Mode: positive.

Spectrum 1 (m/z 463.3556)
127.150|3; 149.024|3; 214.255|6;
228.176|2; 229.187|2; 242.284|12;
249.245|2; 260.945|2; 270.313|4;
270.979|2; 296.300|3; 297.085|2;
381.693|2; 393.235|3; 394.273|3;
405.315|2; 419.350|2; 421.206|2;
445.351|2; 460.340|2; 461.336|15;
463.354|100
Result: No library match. Tentative formulas, best first: C27H47N2O4+ 0.15. Low-mass fragments fit 127.150 C9H19+. Retention time: 13.6 min.

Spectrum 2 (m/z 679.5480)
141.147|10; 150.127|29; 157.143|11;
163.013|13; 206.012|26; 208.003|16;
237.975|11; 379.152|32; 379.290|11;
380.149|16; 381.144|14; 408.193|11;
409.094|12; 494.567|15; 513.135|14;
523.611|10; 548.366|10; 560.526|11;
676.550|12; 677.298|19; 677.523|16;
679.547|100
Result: Ion formula probably C39H76NaO7+. Another ion of the same compound would help confirm this. Some main peaks are unassigned, so the spectrum may be mixed. Retention time: 13.8 min.

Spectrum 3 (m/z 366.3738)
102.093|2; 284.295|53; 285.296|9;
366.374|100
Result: Ion C24H48NO+, likely [M+H]+ of C24H47NO; structure open. This scan alone may not settle the call. Retention time: 13.7 min.
Fragment ions: 366.374 C24H48NO+ (precursor); 284.295 C18H38NO+ loss of C6H10

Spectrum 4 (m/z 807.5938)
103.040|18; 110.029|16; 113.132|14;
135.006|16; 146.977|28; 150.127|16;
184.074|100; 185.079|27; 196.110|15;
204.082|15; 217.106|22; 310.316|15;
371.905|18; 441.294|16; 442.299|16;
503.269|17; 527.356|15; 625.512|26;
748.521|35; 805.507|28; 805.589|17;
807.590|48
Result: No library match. No formula scored well. Mass differences fit C3H9N to 748.521. Low-mass fragments fit 113.132 C8H17+. Retention time: 13.7 min.

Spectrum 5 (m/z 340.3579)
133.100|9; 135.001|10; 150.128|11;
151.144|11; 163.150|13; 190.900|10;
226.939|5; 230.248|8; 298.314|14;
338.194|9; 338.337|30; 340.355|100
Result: The ion is C22H46NO+. This scan alone may not settle the call. Retention time: 13.5 min.

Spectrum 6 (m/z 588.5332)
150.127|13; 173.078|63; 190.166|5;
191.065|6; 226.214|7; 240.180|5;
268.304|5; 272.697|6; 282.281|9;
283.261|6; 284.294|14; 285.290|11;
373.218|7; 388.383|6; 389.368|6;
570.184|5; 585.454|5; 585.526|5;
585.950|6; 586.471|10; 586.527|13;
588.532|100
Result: Ion formula probably C36H71NNaO3+. Another ion of the same compound would help confirm this. Retention time: 13.7 min.

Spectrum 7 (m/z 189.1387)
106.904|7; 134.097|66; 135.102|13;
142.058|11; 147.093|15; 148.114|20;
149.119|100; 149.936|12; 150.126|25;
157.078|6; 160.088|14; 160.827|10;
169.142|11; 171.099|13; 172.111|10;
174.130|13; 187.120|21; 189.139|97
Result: The ion is C12H17N2+. This scan alone may not settle the call. Retention time: 13.7 min.
Fragment ions: 189.139 C12H17N2+ (precursor); 172.111 C12H14N+ loss of NH3; 150.126 C10H16N+ loss of C2HN; 147.093 C9H11N2+ loss of C3H6; 134.097 C9H12N+ loss of C3H5N

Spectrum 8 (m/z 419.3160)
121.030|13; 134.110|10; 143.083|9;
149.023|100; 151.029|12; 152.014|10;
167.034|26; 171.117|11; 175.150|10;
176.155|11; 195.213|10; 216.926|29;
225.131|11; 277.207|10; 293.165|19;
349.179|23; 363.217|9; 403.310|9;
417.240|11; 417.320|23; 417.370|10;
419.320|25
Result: Ion formula probably C26H43O4+. Class: Benzene and substituted derivatives. Retention time: 13.6 min.
Possible structures for C26H42O4 [M+H]+ (probability): 2-octadecan-5-yloxycarbonylbenzoic acid, CCCCCCCCCCCCCC(CCCC)OC(=O)c1ccccc1C(=O)O: 5%; 2-octadecan-9-yloxycarbonylbenzoic acid, CCCCCCCCCC(CCCCCCCC)OC(=O)c1ccccc1C(=O)O: 4%; 2-octadecan-8-yloxycarbonylbenzoic acid, CCCCCCCCCCC(CCCCCCC)OC(=O)c1ccccc1C(=O)O: 4%; not listed: 87%
Fragment ions: 171.117 C13H15+; 167.034 C8H7O4+; 149.023 C8H5O3+; 121.030 C7H5O2+

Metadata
Source: Actinomyces sp. XH001
Acquired on: maXis
Material: biofilm extract
Title: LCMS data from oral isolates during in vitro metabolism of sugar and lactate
